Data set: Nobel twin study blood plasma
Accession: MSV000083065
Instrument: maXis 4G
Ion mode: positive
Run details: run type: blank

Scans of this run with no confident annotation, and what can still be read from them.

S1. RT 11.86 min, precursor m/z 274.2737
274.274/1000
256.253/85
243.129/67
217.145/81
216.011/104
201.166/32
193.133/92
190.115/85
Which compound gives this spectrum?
Best ion formula, uncertain: C16H36NO2+.

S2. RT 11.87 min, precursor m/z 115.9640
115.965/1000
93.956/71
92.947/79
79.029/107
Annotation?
Reads as inorganic or metal-containing ion. A better scan would help confirm this. (p = 0.78)

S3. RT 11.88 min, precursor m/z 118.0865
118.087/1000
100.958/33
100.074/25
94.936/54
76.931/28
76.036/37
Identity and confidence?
Best ion formula, uncertain: C5H12NO2+.

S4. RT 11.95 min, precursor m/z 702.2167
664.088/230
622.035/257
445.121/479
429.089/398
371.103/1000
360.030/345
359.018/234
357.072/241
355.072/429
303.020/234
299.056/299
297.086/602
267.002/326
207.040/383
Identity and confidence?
Reads as siloxane background ion. A better scan would help confirm this. (p = 0.93)

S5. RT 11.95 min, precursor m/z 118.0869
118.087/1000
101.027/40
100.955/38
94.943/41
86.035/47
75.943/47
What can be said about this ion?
Best ion formula, uncertain: C5H12NO2+. A better scan would help confirm this.

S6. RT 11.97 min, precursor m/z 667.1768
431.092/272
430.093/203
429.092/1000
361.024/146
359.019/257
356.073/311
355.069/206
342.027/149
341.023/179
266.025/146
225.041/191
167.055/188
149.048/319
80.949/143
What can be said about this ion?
Reads as siloxane background ion. A better scan would help confirm this. (p = 0.93)

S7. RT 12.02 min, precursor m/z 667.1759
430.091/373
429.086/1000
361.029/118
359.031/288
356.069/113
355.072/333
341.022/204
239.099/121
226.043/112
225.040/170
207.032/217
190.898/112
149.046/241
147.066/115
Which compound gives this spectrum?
Reads as siloxane background ion. (p = 0.95)

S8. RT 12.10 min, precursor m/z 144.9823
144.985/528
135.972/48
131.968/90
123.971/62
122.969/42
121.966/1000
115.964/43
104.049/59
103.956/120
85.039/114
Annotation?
Reads as inorganic or metal-containing ion. (p = 0.80)
